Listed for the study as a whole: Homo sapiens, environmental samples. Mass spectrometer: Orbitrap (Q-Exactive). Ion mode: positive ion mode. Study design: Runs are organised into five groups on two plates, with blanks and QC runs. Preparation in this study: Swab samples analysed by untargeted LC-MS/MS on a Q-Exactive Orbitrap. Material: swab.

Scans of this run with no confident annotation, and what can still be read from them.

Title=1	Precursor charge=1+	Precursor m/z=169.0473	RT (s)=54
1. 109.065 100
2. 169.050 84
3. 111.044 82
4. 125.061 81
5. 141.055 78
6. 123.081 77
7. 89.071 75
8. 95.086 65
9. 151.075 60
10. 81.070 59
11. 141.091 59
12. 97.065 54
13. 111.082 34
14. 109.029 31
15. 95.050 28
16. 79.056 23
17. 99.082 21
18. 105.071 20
Small ions: 97.065 C6H9O+, 89.071 C3H9N2O+.

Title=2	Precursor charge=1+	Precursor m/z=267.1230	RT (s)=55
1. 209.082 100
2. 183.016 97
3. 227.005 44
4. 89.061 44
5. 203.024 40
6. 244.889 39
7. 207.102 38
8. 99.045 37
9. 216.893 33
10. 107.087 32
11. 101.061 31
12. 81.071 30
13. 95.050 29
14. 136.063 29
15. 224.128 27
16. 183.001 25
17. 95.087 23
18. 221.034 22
Losses from the precursor: C2H4O2 to 207.102. Small ions: 101.061 C5H9O2+.

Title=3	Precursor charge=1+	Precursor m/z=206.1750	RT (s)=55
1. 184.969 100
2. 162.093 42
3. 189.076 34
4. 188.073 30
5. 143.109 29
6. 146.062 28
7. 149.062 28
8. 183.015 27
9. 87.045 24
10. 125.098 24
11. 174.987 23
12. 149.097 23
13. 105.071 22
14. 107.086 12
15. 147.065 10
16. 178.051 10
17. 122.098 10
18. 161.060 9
Best ion formula, uncertain: C10H24NO3+. A better scan would help confirm this. Much of the strong signal is not assigned to this ion.

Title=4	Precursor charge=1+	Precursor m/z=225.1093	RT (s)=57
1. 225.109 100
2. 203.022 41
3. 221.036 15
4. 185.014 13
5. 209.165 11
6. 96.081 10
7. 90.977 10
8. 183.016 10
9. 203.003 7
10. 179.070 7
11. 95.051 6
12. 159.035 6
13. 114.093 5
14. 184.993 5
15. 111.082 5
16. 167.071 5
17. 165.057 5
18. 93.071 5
Best ion formula, uncertain: C10H18NaO4+.

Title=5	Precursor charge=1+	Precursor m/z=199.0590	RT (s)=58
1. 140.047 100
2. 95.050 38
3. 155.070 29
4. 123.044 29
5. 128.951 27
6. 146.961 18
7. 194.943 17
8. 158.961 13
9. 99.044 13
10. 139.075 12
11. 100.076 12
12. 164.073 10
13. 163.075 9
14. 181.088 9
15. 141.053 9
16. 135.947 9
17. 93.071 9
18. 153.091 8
Losses from the precursor: CO2 to 155.070. Ion C9H11O5+, likely [M+H]+ of C9H10O5; structure open. A better scan would help confirm this. (p = 0.80)

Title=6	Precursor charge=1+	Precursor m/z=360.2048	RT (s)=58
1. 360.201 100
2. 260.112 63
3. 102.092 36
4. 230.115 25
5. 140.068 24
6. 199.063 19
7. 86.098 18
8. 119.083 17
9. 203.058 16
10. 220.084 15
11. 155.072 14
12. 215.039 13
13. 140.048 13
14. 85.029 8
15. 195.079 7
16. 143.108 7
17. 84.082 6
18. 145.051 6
Small ions: 102.092 C5H12NO+.

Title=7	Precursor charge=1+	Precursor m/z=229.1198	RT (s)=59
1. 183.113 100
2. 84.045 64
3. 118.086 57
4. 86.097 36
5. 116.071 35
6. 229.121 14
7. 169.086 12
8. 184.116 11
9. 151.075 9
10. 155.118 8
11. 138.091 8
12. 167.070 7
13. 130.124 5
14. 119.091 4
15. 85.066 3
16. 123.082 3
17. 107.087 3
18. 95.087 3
Small ions: 155.118 C8H15N2O+, 118.086 C5H12NO2+, 116.071 C5H10NO2+, 86.097 C5H12N+, 84.045 C4H6NO+. Possible markers: 86.097 (leucine or isoleucine immonium), 84.045 (glutamate or glutamine fragment).

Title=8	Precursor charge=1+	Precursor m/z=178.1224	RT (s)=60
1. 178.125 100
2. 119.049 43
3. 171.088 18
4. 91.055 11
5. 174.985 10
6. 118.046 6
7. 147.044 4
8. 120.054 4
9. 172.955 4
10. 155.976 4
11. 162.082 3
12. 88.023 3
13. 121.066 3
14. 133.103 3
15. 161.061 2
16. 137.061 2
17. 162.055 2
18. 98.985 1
Losses from the precursor: C3H9N to 119.049. Small ions: 91.055 C7H7+. Possible markers: 91.055 (benzyl or tropylium).

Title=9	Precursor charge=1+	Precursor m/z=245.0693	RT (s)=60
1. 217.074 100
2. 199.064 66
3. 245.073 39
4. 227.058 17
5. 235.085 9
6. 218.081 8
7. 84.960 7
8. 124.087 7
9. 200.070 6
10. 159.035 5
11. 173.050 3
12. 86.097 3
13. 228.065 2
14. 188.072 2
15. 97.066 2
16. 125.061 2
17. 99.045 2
Likely metal adduct ion. (p = 0.85)

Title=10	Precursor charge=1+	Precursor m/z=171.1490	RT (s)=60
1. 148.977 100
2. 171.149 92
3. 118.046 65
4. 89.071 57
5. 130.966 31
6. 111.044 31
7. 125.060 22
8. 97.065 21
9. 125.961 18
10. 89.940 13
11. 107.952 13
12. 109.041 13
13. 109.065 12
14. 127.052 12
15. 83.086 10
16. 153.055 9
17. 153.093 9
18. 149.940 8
Best ion formula, uncertain: C9H19N2O+. A better scan would help confirm this. Much of the strong signal is not assigned to this ion.

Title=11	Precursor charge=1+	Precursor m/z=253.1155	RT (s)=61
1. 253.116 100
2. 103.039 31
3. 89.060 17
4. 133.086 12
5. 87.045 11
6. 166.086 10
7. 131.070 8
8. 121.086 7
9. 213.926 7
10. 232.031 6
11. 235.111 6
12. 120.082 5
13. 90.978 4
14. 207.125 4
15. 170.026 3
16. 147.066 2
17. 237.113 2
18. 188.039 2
Small ions: 133.086 C6H13O3+, 121.086 C5H13O3+, 103.039 C4H7O3+, 89.060 C4H9O2+, 87.045 C4H7O2+. Possible markers: 133.086 (polyethylene glycol unit), 89.060 (polyethylene glycol unit).

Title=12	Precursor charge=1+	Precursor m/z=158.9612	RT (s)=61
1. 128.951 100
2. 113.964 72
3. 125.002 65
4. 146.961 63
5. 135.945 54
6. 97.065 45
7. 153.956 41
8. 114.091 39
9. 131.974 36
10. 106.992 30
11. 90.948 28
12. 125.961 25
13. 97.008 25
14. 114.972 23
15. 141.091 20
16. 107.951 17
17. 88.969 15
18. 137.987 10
Likely inorganic or metal-containing ion. (p = 0.80)

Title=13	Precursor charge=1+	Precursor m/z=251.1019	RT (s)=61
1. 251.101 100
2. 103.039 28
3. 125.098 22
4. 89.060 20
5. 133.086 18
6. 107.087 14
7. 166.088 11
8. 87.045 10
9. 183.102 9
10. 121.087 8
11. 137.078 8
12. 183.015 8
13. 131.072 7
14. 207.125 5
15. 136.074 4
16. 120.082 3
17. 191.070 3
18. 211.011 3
Small ions: 133.086 C6H13O3+, 103.039 C4H7O3+, 89.060 C4H9O2+. Possible markers: 133.086 (polyethylene glycol unit), 89.060 (polyethylene glycol unit).

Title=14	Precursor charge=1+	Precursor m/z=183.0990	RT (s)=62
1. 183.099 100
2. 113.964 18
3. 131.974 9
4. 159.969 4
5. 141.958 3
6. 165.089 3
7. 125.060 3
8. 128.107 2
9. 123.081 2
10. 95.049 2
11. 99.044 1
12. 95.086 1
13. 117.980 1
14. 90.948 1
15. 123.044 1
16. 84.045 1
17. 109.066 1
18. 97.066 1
Losses from the precursor: H2O to 165.089. Composition C6H11N6O+; not identified further.

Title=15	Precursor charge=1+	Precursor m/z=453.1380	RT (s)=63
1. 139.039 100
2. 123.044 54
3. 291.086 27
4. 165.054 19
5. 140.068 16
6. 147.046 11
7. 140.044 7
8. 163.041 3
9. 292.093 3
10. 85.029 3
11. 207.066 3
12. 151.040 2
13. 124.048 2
Losses from the precursor: C6H10O5 to 291.086. Tentatively Catechin 7-O-glucopyranoside, OCC1OC(Oc2cc(O)c3c(c2)OC(c2ccc(O)c(O)c2)C(O)C3)C(O)C(O)C1O or a related isomer (C21H24O11, [M+H]+). Likely class: Flavonoids. (p = 0.50).
Candidates for C21H24O11 [M+H]+, with the chance of each: 0.50 Catechin 7-O-glucopyranoside, OCC1OC(Oc2cc(O)c3c(c2)OC(c2ccc(O)c(O)c2)C(O)C3)C(O)C(O)C1O; 0.17 Catechin-5-O-glucoside, OCC1OC(Oc2cc(O)cc3c2CC(O)C(c2ccc(O)c(O)c2)O3)C(O)C(O)C1O; 0.07 Catechin 4'-O-glucopyranoside, OCC1OC(Oc2ccc(C3Oc4cc(O)cc(O)c4CC3O)cc2O)C(O)C(O)C1O; 0.05 Catechin 3'-glucoside, OCC1OC(Oc2cc(C3Oc4cc(O)cc(O)c4CC3O)ccc2O)C(O)C(O)C1O; 0.21 none of these

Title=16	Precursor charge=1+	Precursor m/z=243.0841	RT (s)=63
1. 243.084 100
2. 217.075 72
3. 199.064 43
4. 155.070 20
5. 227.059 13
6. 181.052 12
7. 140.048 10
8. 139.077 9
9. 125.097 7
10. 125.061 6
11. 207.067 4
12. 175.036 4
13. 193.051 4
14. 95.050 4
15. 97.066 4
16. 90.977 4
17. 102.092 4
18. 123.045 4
Composition C9H16NaO6+; not identified further. This ion alone may not settle the call. Much of the strong signal is not assigned to this ion.

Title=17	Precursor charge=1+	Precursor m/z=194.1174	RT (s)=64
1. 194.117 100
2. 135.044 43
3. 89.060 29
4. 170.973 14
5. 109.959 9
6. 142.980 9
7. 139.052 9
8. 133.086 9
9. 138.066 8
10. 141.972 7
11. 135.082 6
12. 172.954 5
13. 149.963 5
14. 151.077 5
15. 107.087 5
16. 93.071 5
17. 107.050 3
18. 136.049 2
Losses from the precursor: C3H9N to 135.044. Composition C11H16NO2+; not identified further.

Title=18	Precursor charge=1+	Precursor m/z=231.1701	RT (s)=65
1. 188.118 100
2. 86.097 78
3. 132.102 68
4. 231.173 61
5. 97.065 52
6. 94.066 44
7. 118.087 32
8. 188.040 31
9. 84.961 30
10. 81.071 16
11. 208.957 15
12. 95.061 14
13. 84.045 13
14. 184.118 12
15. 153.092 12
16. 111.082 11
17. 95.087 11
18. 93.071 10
Fragment formulas: 132.102 C6H14NO2+, 97.065 C6H9O+, 95.061 C5H7N2+, 86.097 C5H12N+, 84.045 C4H6NO+, 81.071 C6H9+. Best ion formula, uncertain: C11H23N2O3+.

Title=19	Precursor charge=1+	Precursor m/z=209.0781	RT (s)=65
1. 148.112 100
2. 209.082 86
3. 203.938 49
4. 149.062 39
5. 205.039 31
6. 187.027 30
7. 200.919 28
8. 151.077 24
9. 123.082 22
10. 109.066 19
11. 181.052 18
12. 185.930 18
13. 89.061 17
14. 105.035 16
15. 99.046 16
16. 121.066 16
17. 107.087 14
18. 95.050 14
No confident match or formula.

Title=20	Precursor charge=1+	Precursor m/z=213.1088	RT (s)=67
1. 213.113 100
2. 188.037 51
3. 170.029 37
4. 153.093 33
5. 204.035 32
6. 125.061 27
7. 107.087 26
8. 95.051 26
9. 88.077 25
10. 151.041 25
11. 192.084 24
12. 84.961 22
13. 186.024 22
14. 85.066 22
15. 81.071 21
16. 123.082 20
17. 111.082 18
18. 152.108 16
No annotation.

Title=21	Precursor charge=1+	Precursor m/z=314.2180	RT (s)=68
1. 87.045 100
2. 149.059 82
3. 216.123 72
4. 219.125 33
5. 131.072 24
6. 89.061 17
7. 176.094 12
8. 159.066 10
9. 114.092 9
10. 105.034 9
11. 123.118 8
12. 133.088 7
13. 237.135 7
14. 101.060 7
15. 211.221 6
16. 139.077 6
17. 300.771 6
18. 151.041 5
Best ion formula, uncertain: C13H32NO7+. A better scan would help confirm this. (p = 0.63)

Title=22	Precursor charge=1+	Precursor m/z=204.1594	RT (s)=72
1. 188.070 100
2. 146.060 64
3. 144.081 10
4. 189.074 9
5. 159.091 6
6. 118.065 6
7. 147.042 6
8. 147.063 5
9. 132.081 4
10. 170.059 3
Best ion formula, uncertain: C10H22NO3+. A better scan would help confirm this. Much of the strong signal is not assigned to this ion.

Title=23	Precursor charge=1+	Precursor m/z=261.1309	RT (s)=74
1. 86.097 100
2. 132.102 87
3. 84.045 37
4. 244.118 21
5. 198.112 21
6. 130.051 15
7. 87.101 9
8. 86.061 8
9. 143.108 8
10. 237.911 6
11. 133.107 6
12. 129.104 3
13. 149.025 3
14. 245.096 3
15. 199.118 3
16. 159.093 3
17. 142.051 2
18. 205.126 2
Small ions: 132.102 C6H14NO2+, 86.097 C5H12N+, 84.045 C4H6NO+. Possible markers: 86.097 (leucine or isoleucine immonium), 84.045 (glutamate or glutamine fragment).

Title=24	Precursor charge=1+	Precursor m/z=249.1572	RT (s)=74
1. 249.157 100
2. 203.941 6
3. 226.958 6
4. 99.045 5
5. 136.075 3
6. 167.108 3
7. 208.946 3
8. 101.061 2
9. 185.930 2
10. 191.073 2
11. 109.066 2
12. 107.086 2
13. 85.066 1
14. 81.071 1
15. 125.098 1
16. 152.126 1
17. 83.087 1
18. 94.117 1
Composition C12H22N2NaO2+; not identified further. A better scan would help confirm this.

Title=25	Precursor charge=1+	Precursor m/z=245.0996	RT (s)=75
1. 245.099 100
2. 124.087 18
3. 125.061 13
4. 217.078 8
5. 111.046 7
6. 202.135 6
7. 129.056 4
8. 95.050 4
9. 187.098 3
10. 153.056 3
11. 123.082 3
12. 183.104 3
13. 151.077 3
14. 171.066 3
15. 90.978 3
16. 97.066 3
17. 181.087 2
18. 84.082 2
Small ions: 124.087 C6H10N3+.
